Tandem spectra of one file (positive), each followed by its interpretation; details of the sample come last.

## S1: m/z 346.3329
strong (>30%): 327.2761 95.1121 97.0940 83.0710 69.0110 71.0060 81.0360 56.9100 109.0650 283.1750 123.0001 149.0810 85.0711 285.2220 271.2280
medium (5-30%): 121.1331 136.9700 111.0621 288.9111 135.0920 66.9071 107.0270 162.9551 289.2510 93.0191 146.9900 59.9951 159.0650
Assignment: Unassigned. It comes off at 1077 s.

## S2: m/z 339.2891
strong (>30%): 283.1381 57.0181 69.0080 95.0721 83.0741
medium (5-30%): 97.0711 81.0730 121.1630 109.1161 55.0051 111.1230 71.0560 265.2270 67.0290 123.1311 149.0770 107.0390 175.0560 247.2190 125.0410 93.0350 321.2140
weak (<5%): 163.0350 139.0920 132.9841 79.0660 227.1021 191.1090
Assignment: Composition C21H39O3+; not identified further. A better scan would help confirm this. Some main peaks are unassigned, so the spectrum may be mixed. It comes off at 1077 s.

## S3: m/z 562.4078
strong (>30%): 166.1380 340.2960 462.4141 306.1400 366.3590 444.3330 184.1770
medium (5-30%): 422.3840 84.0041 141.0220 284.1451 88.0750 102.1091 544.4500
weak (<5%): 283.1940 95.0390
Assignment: Composition C31H57NNaO6+; not identified further. A better scan would help confirm this. It comes off at 1078 s.

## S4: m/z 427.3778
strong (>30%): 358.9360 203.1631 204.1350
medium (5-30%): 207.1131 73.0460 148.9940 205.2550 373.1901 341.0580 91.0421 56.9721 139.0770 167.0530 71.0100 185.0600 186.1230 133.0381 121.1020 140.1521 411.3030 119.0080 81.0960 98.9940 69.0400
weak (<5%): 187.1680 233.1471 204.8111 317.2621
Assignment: Tentative composition C26H51O4+. Some main peaks are unassigned, so the spectrum may be mixed. It comes off at 1075 s.

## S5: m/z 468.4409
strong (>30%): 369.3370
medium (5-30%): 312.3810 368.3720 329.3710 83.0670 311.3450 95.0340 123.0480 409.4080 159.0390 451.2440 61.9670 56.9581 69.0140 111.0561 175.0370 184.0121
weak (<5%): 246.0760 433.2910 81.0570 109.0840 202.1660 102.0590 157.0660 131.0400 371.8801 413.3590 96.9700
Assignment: Composition C29H58NO3+; not identified further. A better scan would help confirm this. It comes off at 1079 s.

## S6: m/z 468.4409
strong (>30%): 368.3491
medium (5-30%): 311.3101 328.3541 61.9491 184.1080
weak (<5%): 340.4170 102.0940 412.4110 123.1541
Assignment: Composition C29H58NO3+; not identified further. A better scan would help confirm this. It comes off at 1077 s.

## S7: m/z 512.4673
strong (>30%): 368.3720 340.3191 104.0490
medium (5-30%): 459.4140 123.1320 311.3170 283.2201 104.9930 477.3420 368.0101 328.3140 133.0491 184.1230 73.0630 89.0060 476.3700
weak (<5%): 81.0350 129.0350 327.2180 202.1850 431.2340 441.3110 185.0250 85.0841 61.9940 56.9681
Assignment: Composition C31H62NO4+; not identified further. A better scan would help confirm this. It comes off at 1078 s.

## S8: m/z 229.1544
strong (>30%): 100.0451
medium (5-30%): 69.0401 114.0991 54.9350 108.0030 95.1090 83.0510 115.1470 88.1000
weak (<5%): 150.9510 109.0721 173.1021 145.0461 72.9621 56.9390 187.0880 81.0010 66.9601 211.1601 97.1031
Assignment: Tentative composition C11H21N2O3+. A better scan would help confirm this. Some main peaks are unassigned, so the spectrum may be mixed. It comes off at 1079 s.

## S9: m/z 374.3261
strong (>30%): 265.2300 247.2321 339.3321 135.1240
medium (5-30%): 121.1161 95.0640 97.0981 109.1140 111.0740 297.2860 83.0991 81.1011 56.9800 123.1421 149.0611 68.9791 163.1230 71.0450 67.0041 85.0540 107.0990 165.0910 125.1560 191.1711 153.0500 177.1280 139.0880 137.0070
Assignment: No confident match or formula. It comes off at 1076 s.

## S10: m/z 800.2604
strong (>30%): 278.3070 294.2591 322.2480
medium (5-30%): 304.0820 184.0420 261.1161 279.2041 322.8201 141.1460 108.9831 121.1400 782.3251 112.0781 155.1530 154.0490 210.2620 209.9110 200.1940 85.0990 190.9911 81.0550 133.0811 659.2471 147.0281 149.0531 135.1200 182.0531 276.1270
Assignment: Unknown. It comes off at 1076 s.

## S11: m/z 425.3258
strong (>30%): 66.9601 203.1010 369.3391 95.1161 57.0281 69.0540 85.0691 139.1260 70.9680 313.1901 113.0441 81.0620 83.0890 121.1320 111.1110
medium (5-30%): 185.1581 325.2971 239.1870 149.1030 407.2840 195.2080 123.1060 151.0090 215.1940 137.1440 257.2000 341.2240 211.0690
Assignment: Tentative composition C25H45O5+. A better scan would help confirm this. Some main peaks are unassigned, so the spectrum may be mixed. It comes off at 1077 s.

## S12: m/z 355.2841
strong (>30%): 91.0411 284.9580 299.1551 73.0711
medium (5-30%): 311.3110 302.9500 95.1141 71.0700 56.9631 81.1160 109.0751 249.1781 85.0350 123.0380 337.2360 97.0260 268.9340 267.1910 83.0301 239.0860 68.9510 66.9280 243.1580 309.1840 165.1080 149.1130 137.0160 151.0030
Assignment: Composition C21H39O4+; not identified further. A better scan would help confirm this. Some main peaks are unassigned, so the spectrum may be mixed. It comes off at 1078 s.

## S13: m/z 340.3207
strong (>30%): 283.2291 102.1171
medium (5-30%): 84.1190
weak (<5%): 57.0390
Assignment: Composition C21H42NO2+; not identified further. A better scan would help confirm this. Some main peaks are unassigned, so the spectrum may be mixed. It comes off at 1079 s.

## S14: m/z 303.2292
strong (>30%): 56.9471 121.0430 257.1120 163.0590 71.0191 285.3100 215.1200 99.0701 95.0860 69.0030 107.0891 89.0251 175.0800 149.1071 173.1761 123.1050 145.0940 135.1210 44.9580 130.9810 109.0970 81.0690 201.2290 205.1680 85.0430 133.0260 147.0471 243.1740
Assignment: Tentative composition C18H32NaO2+. This ion alone may not settle the call. It comes off at 1079 s.

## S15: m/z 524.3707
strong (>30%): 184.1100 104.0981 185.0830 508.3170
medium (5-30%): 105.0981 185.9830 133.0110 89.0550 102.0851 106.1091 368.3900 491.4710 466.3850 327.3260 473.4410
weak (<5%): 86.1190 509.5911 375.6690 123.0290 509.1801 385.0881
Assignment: Tentative composition C26H55NO7P+. Some main peaks are unassigned, so the spectrum may be mixed. It comes off at 1075 s.

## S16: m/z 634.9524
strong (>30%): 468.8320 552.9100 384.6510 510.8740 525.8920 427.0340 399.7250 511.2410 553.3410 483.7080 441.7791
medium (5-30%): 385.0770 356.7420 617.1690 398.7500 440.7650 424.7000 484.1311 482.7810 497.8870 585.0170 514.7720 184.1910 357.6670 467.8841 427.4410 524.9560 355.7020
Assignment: Reads as inorganic or metal-containing ion. It comes off at 1079 s.

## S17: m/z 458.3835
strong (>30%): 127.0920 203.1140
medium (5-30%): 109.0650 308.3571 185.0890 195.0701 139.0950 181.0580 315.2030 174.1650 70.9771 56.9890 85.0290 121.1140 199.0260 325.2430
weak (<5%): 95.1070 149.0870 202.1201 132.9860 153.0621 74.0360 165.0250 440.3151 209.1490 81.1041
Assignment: Composition C26H52NO5+; not identified further. A better scan would help confirm this. Some main peaks are unassigned, so the spectrum may be mixed. It comes off at 1076 s.

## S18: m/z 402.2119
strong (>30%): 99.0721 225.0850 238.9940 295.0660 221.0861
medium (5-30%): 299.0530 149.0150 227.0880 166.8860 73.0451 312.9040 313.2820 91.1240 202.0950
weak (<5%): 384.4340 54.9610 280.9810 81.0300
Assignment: Reads as siloxane background ion. A better scan would help confirm this. It comes off at 1075 s.

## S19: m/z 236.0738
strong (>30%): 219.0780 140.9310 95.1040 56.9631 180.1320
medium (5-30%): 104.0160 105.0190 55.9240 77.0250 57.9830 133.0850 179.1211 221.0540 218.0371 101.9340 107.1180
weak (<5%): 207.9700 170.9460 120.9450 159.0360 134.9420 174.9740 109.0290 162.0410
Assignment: Tentative composition C12H14NO2S+. A better scan would help confirm this. Some main peaks are unassigned, so the spectrum may be mixed. It comes off at 1079 s.

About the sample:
Species: Homo sapiens
MS platform: Orbitrap Eclipse
Study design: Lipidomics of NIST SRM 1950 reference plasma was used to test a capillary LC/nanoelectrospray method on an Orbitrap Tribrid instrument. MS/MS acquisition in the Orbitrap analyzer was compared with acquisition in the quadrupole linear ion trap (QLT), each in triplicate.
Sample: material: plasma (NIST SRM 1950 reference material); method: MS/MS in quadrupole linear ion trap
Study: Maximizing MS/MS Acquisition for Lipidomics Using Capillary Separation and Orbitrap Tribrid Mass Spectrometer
Tags: lipidomics, nanoLC, tribrid instrument
